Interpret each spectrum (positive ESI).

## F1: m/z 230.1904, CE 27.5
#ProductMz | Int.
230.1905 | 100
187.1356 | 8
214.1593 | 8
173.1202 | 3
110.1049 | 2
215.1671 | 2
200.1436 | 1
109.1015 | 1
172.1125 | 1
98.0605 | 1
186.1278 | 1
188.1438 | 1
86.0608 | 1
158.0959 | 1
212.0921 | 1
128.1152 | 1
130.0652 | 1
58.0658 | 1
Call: Peaks explained: 214.1593 C15H20N+, 200.1436 C14H18N+, 109.1015 C8H13+. Ion C16H24N+, likely [M+H]+ of C16H23N; structure open.

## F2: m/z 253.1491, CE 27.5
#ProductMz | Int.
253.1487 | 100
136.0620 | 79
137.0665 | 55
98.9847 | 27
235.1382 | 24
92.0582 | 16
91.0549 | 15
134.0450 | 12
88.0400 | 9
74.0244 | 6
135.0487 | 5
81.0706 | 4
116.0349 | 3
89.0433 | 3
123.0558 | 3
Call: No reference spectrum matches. No confident formula. Neutral losses: H2O to 235.1382. Small ions: 91.0549 C7H7+, 81.0706 C6H9+. Often a marker: 91.0549 (benzyl or tropylium); isomers are possible.

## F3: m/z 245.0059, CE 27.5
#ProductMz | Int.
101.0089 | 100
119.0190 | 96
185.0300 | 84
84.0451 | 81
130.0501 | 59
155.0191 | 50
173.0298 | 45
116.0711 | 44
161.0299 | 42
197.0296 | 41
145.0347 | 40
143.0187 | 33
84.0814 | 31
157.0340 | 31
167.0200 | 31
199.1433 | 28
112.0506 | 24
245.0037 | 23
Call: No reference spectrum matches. No confident formula. Small ions: 112.0506 C4H6N3O+, 84.0451 C4H6NO+. Often a marker: 84.0451 (glutamate or glutamine fragment); isomers are possible.

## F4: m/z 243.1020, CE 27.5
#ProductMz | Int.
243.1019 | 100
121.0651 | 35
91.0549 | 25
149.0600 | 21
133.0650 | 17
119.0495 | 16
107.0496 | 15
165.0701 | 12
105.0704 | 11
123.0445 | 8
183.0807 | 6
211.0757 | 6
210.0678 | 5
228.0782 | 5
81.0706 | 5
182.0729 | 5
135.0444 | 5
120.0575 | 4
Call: Fragments: 149.0600 C9H9O2+, 121.0651 C8H9O+, 91.0549 C7H7+. Likely Pinostilbene, COc1cc(O)cc(C=Cc2ccc(O)cc2)c1 or a close isomer (C15H14O3, [M+H]+).
Structure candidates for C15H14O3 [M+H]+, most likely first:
- 0.36 Pinostilbene, COc1cc(O)cc(C=Cc2ccc(O)cc2)c1
- 0.11 3-[2-(2-hydroxyphenyl)ethenyl]-5-methoxyphenol, COc1cc(O)cc(C=Cc2ccccc2O)c1
- 0.05 Desoxyrhapontigenin, COc1ccc(C=Cc2cc(O)cc(O)c2)cc1
- 0.03 3-[(E)-2-(3-hydroxyphenyl)ethenyl]-5-methoxyphenol, COc1cc(O)cc(C=Cc2cccc(O)c2)c1
- 0.45 not listed

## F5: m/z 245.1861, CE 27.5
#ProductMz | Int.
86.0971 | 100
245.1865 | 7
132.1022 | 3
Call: Tentatively Leucylleucine, CC(C)CC(N)C(=O)NC(CC(C)C)C(=O)O or a related isomer (C12H24N2O3, [M+H]+).
Structure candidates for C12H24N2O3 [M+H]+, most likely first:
- 0.53 Leucylleucine, CC(C)CC(N)C(=O)NC(CC(C)C)C(=O)O
- 0.07 H-Leu-Ile-OH, CCC(C)C(NC(=O)C(N)CC(C)C)C(=O)O
- 0.04 H-Ile-Leu-OH, CCC(C)C(N)C(=O)NC(CC(C)C)C(=O)O
- 0.36 not listed

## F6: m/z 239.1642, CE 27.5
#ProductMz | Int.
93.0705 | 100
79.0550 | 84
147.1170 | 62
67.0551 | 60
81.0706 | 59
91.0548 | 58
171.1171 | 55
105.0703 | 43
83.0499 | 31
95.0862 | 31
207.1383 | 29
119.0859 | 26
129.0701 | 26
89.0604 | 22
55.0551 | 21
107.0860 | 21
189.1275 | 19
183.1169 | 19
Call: Fragment formulas: 147.1170 C11H15+, 93.0705 C7H9+, 91.0548 C7H7+, 81.0706 C6H9+, 79.0550 C6H7+, 67.0551 C5H7+. Ion C14H23O3+, likely [M+H]+ of C14H22O3; structure open.

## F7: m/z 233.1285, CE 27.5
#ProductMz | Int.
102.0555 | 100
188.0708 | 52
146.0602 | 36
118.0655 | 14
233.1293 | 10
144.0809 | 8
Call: Main product ions: 188.0708 C11H10NO2+, 146.0602 C9H8NO+, 102.0555 C4H8NO2+. Tentatively 2-(dimethylamino)-3-(1H-indol-3-yl)propanoic acid, CN(C)C(Cc1c[nH]c2ccccc12)C(=O)O (C13H16N2O2, [M+H]+). Likely class: Indoles and derivatives.
Structure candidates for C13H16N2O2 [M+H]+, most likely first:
- 0.64 2-(dimethylamino)-3-(1H-indol-3-yl)propanoic acid, CN(C)C(Cc1c[nH]c2ccccc12)C(=O)O
- 0.36 not listed

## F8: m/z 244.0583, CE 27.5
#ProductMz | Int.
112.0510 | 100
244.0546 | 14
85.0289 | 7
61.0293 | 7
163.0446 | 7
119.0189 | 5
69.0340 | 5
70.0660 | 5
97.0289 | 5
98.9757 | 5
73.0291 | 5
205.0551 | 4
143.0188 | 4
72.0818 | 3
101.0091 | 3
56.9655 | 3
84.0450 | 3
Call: Peaks explained: 112.0510 C4H6N3O+, 85.0289 C4H5O2+, 61.0293 C2H5O2+. Best ion formula, uncertain: C8H10N3O6+.

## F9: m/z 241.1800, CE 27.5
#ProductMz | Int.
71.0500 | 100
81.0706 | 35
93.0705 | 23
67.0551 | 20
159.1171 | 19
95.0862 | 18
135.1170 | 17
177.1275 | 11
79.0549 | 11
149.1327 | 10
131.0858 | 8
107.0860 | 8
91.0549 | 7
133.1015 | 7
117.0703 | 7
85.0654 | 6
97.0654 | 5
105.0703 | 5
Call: Main product ions: 93.0705 C7H9+, 81.0706 C6H9+, 71.0500 C4H7O+. Ion C14H25O3+, likely [M+H]+ of C14H24O3; structure open.
Structure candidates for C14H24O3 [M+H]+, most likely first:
- 0.21 methyl 12-methoxydodeca-9,11-dienoate, COC=CC=CCCCCCCCC(=O)OC
- 0.79 not listed

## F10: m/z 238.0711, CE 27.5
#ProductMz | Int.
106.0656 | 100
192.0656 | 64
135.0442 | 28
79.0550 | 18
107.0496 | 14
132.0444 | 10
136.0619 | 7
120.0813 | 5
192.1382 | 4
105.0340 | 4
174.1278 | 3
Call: Fragment formulas: 192.0656 C10H10NO3+, 106.0656 C7H8N+. Likely 3-[[carboxy(phenyl)methyl]amino]-3-oxopropanoic acid, O=C(O)CC(=O)NC(C(=O)O)c1ccccc1 (C11H11NO5, [M+H]+).
Structure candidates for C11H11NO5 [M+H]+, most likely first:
- 0.71 3-[[carboxy(phenyl)methyl]amino]-3-oxopropanoic acid, O=C(O)CC(=O)NC(C(=O)O)c1ccccc1
- 0.29 not listed

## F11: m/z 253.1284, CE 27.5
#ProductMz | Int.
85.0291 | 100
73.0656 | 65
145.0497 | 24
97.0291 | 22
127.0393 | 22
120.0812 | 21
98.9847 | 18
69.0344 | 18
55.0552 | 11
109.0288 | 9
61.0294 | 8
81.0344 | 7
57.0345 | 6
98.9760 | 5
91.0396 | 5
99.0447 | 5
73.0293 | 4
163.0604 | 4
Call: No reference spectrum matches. No confident formula. Neutral losses: C6H12O6 to 73.0656. Small ions: 120.0812 C8H10N+. Often a marker: 120.0812 (phenylalanine immonium); isomers are possible.

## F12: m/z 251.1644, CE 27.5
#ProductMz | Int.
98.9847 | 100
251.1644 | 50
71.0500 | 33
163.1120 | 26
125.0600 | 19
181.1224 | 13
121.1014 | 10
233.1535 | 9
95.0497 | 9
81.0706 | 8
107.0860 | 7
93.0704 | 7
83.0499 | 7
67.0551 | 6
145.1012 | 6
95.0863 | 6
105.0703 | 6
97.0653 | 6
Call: Peaks explained: 181.1224 C11H17O2+, 163.1120 C11H15O+, 125.0600 C7H9O2+, 71.0500 C4H7O+. Ion C15H23O3+, likely [M+H]+ of C15H22O3; structure open.

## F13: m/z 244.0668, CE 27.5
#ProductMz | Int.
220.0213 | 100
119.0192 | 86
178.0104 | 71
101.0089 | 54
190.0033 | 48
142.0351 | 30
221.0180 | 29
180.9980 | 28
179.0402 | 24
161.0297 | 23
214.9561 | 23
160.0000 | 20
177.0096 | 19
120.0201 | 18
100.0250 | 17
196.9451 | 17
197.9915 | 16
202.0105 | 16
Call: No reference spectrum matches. No confident formula.

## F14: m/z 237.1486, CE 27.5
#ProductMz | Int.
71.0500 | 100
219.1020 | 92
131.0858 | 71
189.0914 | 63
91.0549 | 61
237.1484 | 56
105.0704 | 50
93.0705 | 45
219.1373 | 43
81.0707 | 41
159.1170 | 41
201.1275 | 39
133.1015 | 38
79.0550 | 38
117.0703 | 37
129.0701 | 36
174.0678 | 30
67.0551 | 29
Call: Fragment formulas: 189.0914 C12H13O2+, 131.0858 C10H11+, 91.0549 C7H7+, 71.0500 C4H7O+. Ion C14H21O3+, likely [M+H]+ of C14H20O3; structure open.

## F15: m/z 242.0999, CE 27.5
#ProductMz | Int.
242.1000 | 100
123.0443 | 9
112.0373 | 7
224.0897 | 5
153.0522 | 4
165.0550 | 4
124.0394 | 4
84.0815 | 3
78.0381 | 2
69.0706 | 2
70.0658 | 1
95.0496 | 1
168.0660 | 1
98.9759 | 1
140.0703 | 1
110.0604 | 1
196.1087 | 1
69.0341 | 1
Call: Main product ions: 224.0897 C9H15NNaO4+, 123.0443 C7H7O2+, 112.0373 C3H7NNaO2+. Likely pantothenic acid, CC(C)(CO)C(O)C(=O)NCCC(=O)O (C9H17NO5, [M+Na]+).
Structure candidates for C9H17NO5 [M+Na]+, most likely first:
- 0.78 pantothenic acid, CC(C)(CO)C(O)C(=O)NCCC(=O)O
- 0.22 not listed

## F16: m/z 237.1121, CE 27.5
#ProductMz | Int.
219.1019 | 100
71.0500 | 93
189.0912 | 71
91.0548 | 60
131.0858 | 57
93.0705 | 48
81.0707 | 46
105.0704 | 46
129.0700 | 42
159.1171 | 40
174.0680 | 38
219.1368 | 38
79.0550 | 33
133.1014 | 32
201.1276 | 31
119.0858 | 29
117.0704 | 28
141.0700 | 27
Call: Peaks explained: 219.1019 C13H15O3+, 71.0500 C4H7O+. Ion C13H17O4+, likely [M+H]+ of C13H16O4; structure open.
Structure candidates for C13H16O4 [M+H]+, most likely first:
- 0.21 COc1cc(C2OCC3COCC32)ccc1O
- 0.79 not listed

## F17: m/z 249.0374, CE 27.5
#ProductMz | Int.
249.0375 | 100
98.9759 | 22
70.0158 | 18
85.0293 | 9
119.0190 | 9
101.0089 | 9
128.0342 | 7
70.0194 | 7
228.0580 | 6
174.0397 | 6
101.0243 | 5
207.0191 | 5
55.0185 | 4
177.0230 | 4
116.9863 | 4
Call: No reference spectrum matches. No confident formula. Small ions: 128.0342 C5H6NO3+, 55.0185 C3H3O+.

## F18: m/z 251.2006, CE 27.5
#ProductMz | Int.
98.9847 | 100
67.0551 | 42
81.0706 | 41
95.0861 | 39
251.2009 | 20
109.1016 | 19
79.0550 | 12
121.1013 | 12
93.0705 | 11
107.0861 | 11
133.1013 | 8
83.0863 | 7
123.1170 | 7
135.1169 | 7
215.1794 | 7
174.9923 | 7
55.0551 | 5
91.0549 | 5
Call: Assigned ions: 81.0706 C6H9+, 67.0551 C5H7+. Composition C16H27O2+; not identified further.

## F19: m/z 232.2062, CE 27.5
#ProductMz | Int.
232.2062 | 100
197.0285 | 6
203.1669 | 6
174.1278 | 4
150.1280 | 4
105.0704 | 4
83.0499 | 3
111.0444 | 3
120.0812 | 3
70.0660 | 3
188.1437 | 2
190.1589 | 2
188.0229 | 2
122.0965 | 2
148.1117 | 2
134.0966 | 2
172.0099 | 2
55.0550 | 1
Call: Composition C16H26N+; not identified further.

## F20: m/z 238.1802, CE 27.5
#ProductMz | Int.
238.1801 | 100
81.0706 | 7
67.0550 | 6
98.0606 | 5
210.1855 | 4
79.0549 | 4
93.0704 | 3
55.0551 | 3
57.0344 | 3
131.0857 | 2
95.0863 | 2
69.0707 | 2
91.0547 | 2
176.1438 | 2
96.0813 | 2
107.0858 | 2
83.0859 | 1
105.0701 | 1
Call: Main product ions: 210.1855 C13H24NO+, 98.0606 C5H8NO+, 93.0704 C7H9+, 81.0706 C6H9+, 79.0549 C6H7+, 67.0550 C5H7+. Best ion formula, uncertain: C14H24NO2+.

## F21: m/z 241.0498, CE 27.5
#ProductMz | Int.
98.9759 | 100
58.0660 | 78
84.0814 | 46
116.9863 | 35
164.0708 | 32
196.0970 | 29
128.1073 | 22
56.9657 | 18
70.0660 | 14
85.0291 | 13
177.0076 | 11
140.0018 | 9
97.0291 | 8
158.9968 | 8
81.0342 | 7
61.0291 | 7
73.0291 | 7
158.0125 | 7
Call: Likely calcium adduct ion: CaC8H13N2O4+.

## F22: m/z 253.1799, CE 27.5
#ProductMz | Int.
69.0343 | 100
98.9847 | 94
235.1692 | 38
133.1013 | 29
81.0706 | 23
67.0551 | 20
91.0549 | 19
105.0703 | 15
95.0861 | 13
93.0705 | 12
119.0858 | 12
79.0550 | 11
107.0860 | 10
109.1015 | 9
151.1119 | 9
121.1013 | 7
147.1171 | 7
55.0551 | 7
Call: Fragments: 235.1692 C15H23O2+, 133.1013 C10H13+, 69.0343 C4H5O+. Tentatively the lipid FA 15:3;O (C15H24O3, [M+H]+).

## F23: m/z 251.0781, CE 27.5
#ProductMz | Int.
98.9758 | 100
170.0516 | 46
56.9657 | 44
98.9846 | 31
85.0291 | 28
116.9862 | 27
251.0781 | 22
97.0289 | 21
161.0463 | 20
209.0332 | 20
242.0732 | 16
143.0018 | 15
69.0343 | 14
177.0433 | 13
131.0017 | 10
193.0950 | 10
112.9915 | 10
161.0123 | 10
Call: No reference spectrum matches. No confident formula. Small ions: 97.0289 C5H5O2+, 85.0291 C4H5O2+.

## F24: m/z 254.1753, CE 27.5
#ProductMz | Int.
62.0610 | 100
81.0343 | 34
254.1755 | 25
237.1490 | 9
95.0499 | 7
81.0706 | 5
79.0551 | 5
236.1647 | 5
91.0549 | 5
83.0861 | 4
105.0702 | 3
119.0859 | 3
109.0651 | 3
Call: Peaks explained: 237.1490 C14H21O3+, 95.0499 C6H7O+, 81.0706 C6H9+, 81.0343 C5H5O+, 79.0551 C6H7+, 62.0610 C2H8NO+. Tentatively the lipid NAE 12:3;O (C14H23NO3, [M+H]+).

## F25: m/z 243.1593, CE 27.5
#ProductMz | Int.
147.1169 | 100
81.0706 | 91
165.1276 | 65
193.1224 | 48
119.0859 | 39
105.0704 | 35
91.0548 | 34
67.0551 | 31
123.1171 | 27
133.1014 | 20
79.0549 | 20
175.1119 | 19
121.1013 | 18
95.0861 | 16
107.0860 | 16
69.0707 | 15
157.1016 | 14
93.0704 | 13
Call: Main product ions: 193.1224 C12H17O2+, 165.1276 C11H17O+, 147.1169 C11H15+, 119.0859 C9H11+, 105.0704 C8H9+, 81.0706 C6H9+. Ion C13H23O4+, likely [M+H]+ of C13H22O4; structure open.

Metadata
Study organism: Robinia pseudoacacia
Instrument: Q Exactive
Study: Reference metabolome of Robinia pseudoacacia, several tissues, redundant spectra removed
